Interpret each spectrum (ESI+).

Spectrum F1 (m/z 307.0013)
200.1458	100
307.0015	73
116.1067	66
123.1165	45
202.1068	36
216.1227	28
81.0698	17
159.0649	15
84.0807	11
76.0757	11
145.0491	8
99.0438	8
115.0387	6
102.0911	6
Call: Ion formula C10H9ClN4NaO2S+; adduct and structure open. This ion alone may not settle the call. Some main peaks are unassigned, so the spectrum may be mixed. Eluted at 2.2 min.

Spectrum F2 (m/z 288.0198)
157.0145	100
156.0110	80	C6H6NO2S+ (loss of C4H5ClN2O)
109.0475	39
108.0441	38	C6H6NO+ (loss of C4H5ClN2O2S)
288.0193	38	C10H11ClN3O3S+ (precursor)
159.0099	13	C6H7O3S+ (loss of C4H4ClN3)
158.0063	11
93.0525	4
92.0492	4	C6H6N+ (loss of C4H5ClN2O3S)
132.0134	4
111.0631	2
110.0597	2
133.0173	2
Call: Ion formula C10H11ClN3O3S+; adduct and structure open. (p = 0.92). Eluted at 2.2 min.

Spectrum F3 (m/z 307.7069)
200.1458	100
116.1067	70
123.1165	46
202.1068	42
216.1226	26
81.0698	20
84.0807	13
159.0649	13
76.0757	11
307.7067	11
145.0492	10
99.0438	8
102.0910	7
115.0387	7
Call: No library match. No formula scored well. By mass alone: 102.0910 C5H12NO+, 99.0438 C5H7O2+, 84.0807 C5H10N+, 81.0698 C6H9+, 76.0757 C3H10NO+. Eluted at 2.3 min.

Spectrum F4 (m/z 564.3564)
120.0805	100
110.0710	45
86.0963	28
181.0967	20
136.0753	18
294.1802	14
245.0943	13
166.0858	11	C9H12NO2+
155.0811	11
89.0595	9	C4H9O2+
121.0839	8
358.1792	7
133.0856	7	C6H13O3+
200.0706	6	C12H10NO2+
Call: Ion formula C24H54NO13+; adduct and structure open. A better scan would help confirm this. (p = 0.95). Eluted at 2.3 min.

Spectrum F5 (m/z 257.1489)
102.0911	100	C5H12NO+ (loss of C7H9NO3)
86.0963	75	C5H12N+ (loss of C7H9NO4)
197.1280	67	C10H17N2O2+ (loss of C2H4O2)
146.1172	50	C7H16NO2+ (loss of C5H5NO2)
123.1165	49	C9H15+ (loss of C3H6N2O4)
193.1380	42
84.0443	39	C4H6NO+ (loss of C8H15NO3)
202.1068	28	C9H16NO4+ (loss of C3H5N)
81.0699	26	C6H9+ (loss of C6H12N2O4)
145.0492	11	C6H9O4+ (loss of C6H12N2)
84.0807	10	C5H10N+ (loss of C7H11NO4)
129.0655	7	C5H9N2O2+ (loss of C7H12O2)
141.0652	6	C6H9N2O2+ (loss of C6H12O2)
225.1228	6	C11H17N2O3+ (loss of CH4O)
Call: Likely formula C12H20N2O4 ([M+H]+, ion C12H21N2O4+). (p = 0.71). Eluted at 2.4 min.
Candidates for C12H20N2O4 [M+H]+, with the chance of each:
- Pyroglutamylleucine methyl ester, COC(=O)C(CC(C)C)NC(=O)C1CCC(=O)N1 (18%)
- other (82%)

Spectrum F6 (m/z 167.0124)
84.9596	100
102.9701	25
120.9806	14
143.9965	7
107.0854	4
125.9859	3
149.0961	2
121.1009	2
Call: Reads as inorganic or metal-containing ion. (p = 0.80). Eluted at 2.4 min.

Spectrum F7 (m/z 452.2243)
298.2002	100	C16H28NO4+ (loss of C5H7NaO4)
84.0807	47	C5H10N+
166.1587	31	C11H20N+
452.2242	26	C21H35NNaO8+ (precursor)
123.1165	17	C9H15+
110.0962	4
86.0962	3
81.0698	3
115.0388	2
Call: Tentatively COC(=O)CCC(=O)OCCN1C(C)(C)CC(OC(=O)CCC(=O)OC)CC1(C)C (C21H35NO8, [M+Na]+). (p = 0.52). Eluted at 2.4 min.
Candidates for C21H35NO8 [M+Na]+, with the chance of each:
- COC(=O)CCC(=O)OCCN1C(C)(C)CC(OC(=O)CCC(=O)OC)CC1(C)C (52%)
- other (48%)

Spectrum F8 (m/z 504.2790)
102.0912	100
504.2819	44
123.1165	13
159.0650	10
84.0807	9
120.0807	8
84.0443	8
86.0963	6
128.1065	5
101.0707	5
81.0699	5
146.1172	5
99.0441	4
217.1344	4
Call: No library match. No formula scored well. By mass alone: 159.0650 C7H11O4+, 128.1065 C7H14NO+, 123.1165 C9H15+, 120.0807 C8H10N+, 102.0912 C5H12NO+, 86.0963 C5H12N+, 84.0807 C5H10N+, 84.0443 C4H6NO+. Eluted at 2.4 min.

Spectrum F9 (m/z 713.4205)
216.1227	100	C10H18NO4+
298.2001	37	C16H28NO4+
713.4205	36	C36H61N2O12+ (precursor)
84.0807	32	C5H10N+
123.1165	30	C9H15+
159.0648	28	C7H11O4+
499.3002	13	C25H43N2O8+
81.0698	11	C6H9+
115.0387	10	C5H7O3+
166.1586	9	C11H20N+
102.0911	9	C5H12NO+
285.1799	9	C14H25N2O4+
202.1068	8	C9H16NO4+
99.0438	6	C5H7O2+
Call: Tentative composition C36H61N2O12+. (p = 0.67). Eluted at 2.5 min.

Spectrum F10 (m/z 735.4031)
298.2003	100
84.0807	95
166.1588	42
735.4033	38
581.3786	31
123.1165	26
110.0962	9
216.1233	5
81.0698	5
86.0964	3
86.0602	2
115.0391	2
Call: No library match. Formula candidates: C38H59N2O12+, score 0.15. By mass alone: 166.1588 C11H20N+, 123.1165 C9H15+, 110.0962 C7H12N+, 84.0807 C5H10N+. Eluted at 2.5 min.

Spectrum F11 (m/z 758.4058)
344.1810	100
227.1023	64	C10H15N2O4+
199.1072	45	C9H15N2O3+
217.1334	43	C13H17N2O+
588.3017	31	C29H42N5O8+ (loss of C8H14N2O2)
229.1182	19
260.1485	18	C12H22NO5+
216.1225	17	C10H18NO4+
245.1295	16
123.1167	15	C9H15+
84.0807	12	C5H10N+
261.1516	11	C19H19N+•
268.1645	9	C13H22N3O3+
120.0806	8	C8H10N+
Call: Likely formula C37H55N7O10 ([M+H]+, ion C37H56N7O10+). (p = 0.80). Eluted at 2.6 min.
Candidates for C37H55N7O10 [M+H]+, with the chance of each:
- CC(NC(=O)C(N)C(C)C)C(=O)N1CCCC1C(=O)NC(Cc1ccccc1)C(=O)N1CCCC1C(=O)NC(CCC(=O)O)C(=O)NC(C(=O)O)C(C)C (in silico) (15%)
- other (85%)

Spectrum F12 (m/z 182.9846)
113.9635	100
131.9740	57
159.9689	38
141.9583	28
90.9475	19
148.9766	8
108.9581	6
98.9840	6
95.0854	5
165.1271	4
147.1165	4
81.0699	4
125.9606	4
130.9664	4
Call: Probably not a sample metabolite as such: iron adduct ion, FeC5H7N2O2+. A better scan would help confirm this. (p = 0.89). Eluted at 2.6 min.

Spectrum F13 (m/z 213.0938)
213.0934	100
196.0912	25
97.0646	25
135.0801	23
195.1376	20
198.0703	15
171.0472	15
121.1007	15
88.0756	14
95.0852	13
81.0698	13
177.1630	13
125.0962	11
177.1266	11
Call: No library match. No formula scored well. Neutral losses: C3H6 to 171.0472. By mass alone: 135.0801 C9H11O+, 125.0962 C8H13O+, 121.1007 C9H13+, 97.0646 C6H9O+, 95.0852 C7H11+, 88.0756 C4H10NO+, 81.0698 C6H9+. Eluted at 2.7 min.

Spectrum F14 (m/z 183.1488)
156.1381	100	C9H18NO+ (loss of HCN)
113.9634	36
131.9739	18
183.1490	15	C10H19N2O+ (precursor)
159.9689	13
141.9583	10
85.0647	9	C5H9O+ (loss of C5H10N2)
100.0754	8	C5H10NO+ (loss of C5H9N)
169.0856	7
90.9475	6
151.0751	3
123.0801	3
148.9766	3
108.9580	2
Call: Likely formula C10H18N2O ([M+H]+, ion C10H19N2O+). (p = 0.88). Eluted at 2.7 min.

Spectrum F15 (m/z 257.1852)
195.1375	100	C12H19O2+ (loss of CH6N2O)
139.0750	68	C8H11O2+ (loss of C5H14N2O)
241.1429	47
240.1589	36	C13H22NO3+ (loss of NH3)
111.0802	19	C7H11O+ (loss of C6H14N2O2)
223.1325	18
151.1478	7	C11H19+ (loss of C2H6N2O3)
Call: Likely formula C13H21NO3 ([M+NH4]+, ion C13H25N2O3+). (p = 0.83). Eluted at 2.8 min.

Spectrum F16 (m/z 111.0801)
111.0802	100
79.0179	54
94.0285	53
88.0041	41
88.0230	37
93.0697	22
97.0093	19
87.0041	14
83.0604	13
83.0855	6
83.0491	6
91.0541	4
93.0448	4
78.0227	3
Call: Likely formula C7H10O ([M+H]+, ion C7H11O+). Eluted at 2.8 min.

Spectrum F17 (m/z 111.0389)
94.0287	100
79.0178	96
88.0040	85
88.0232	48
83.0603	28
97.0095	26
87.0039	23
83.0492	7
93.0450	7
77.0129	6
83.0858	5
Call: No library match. No formula scored well. Eluted at 2.8 min.

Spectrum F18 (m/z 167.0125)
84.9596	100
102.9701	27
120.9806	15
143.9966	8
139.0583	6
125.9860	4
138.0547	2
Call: Reads as inorganic or metal-containing ion. (p = 0.80). Eluted at 2.9 min.

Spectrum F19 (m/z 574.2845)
159.0650	100	C7H11O4+
216.1228	99	C10H18NO4+
360.1648	88	C16H26NO8+
574.2849	53	C27H44NO12+ (precursor)
123.1166	44	C9H15+
99.0439	25	C5H7O2+
81.0699	17	C6H9+
115.0388	15	C5H7O3+
84.0808	14	C5H10N+
102.0912	12	C5H12NO+
320.1334	5	C13H22NO8+
386.1797	5	C18H28NO8+ (loss of C9H16O4)
242.1381	4	C12H20NO4+
176.0913	4	C7H14NO4+
Call: Tentative composition C27H44NO12+. (p = 0.78). Eluted at 2.9 min.

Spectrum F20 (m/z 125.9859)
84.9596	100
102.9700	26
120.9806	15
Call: Probably not a sample metabolite as such: calcium adduct ion, CaC3H4NO2+. (p = 0.65). Eluted at 2.9 min.

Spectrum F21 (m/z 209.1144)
209.1143	100	C10H18NaO3+ (precursor)
163.1114	13
84.9596	10
81.0699	9	C6H9+ (loss of C4H9NaO3)
191.1062	9
191.1427	9
93.0697	8	C7H9+ (loss of C3H9NaO3)
95.0854	8	C7H11+ (loss of C3H7NaO3)
149.1324	8
121.1010	7	C9H13+ (loss of CH5NaO3)
173.1316	7
135.1163	7	C10H15+ (loss of H3NaO3)
145.1009	7
133.1001	5	C10H13+ (loss of H5NaO3)
Call: Tentative composition C10H18NaO3+. A better scan would help confirm this. (p = 0.87). Eluted at 3.0 min.
Candidates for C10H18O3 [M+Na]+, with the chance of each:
- 10-oxocapric acid, O=CCCCCCCCCC(=O)O (7%)
- 9-oxo capric acid, CC(=O)CCCCCCCC(=O)O (5%)
- other (88%)

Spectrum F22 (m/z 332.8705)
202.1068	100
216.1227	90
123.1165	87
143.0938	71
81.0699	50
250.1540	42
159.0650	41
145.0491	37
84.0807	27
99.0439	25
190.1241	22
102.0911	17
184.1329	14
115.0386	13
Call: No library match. No formula scored well. By mass alone: 123.1165 C9H15+, 115.0386 C5H7O3+, 102.0911 C5H12NO+, 99.0439 C5H7O2+, 84.0807 C5H10N+, 81.0699 C6H9+. Eluted at 3.0 min.

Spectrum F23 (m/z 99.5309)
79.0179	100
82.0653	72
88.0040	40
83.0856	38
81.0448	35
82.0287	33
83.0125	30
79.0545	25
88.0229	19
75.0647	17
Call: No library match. No formula scored well. Eluted at 3.0 min.

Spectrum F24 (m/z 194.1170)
194.1171	100	C11H16NO2+ (precursor)
135.0437	44	C8H7O2+ (loss of C3H9N)
106.0650	11	C7H8N+ (loss of C4H8O2)
107.0487	3	C7H7O+ (loss of C4H9NO)
149.0596	1
Call: Tentatively 2-phenyl-2-(propylamino)acetic acid, CCCNC(C(=O)O)c1ccccc1 (C11H15NO2, [M+H]+). (p = 0.51). Eluted at 3.0 min.
Candidates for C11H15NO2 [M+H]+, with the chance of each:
- 2-phenyl-2-(propylamino)acetic acid, CCCNC(C(=O)O)c1ccccc1 (51%)
- 2-phenyl-2-(propan-2-ylamino)acetic acid, CC(C)NC(C(=O)O)c1ccccc1 (3%)
- other (46%)

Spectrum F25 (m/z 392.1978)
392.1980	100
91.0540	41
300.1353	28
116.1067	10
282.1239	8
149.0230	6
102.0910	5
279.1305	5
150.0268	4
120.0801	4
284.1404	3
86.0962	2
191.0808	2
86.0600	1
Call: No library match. No formula scored well. By mass alone: 120.0801 C8H10N+, 116.1067 C6H14NO+, 102.0910 C5H12NO+, 91.0540 C7H7+. Eluted at 3.1 min.

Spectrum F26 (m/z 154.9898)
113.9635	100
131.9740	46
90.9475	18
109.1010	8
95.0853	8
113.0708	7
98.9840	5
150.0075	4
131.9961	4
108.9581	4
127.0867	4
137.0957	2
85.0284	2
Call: Reads as inorganic or metal-containing ion. (p = 0.80). Eluted at 3.2 min.

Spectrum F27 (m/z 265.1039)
265.1040	100	C12H18NaO5+ (precursor)
83.0492	23	C5H7O+ (loss of C7H11NaO4)
247.1324	18
107.0853	8	C8H11+ (loss of C4H7NaO5)
135.0799	5	C9H11O+ (loss of C3H7NaO4)
149.0598	4	C9H9O2+ (loss of C3H9NaO3)
95.0851	4	C7H11+ (loss of C5H7NaO5)
133.1013	3	C10H13+ (loss of C2H5NaO5)
119.0849	3	C9H11+ (loss of C3H7NaO5)
247.1674	3
121.0649	3	C8H9O+ (loss of C4H9NaO4)
147.1165	3	C11H15+ (loss of CH3NaO5)
191.0701	3	C11H11O3+ (loss of CH7NaO2)
85.0647	3	C5H9O+ (loss of C7H9NaO4)
Call: Likely formula C12H18O5 ([M+Na]+, ion C12H18NaO5+). A better scan would help confirm this. (p = 0.92). Eluted at 3.3 min.

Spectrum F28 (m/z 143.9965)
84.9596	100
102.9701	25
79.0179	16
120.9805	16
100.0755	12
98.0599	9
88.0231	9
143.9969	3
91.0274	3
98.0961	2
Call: Probably not a sample metabolite as such: calcium adduct ion, CaC3H6NO3+. (p = 0.58). Eluted at 3.3 min.

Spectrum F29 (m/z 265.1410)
265.1403	100	C13H22NaO4+ (precursor)
135.0802	14	C9H11O+ (loss of C4H11NaO3)
107.0854	9	C8H11+ (loss of C5H11NaO4)
247.1304	4	C13H20NaO3+ (loss of H2O)
113.0595	3	C6H9O2+ (loss of C7H13NaO2)
119.0851	3	C9H11+ (loss of C4H11NaO4)
95.0489	2	C6H7O+ (loss of C7H15NaO3)
247.1688	2
91.0541	1	C7H7+ (loss of C6H15NaO4)
85.0648	1	C5H9O+ (loss of C8H13NaO3)
81.0698	1	C6H9+ (loss of C7H13NaO4)
131.0694	1	C6H11O3+ (loss of C7H11NaO)
97.0644	1	C6H9O+ (loss of C7H13NaO3)
147.0544	1
Call: Tentative composition C13H22NaO4+. (p = 0.51). Eluted at 3.3 min.

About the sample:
Source: Homo sapiens
Instrument: Q Exactive
Extract: methanol-water (1:1)
Method: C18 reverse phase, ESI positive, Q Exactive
Material: tooth powder
Clinical group: no disease reported
Dataset: phase2 1000 teeth
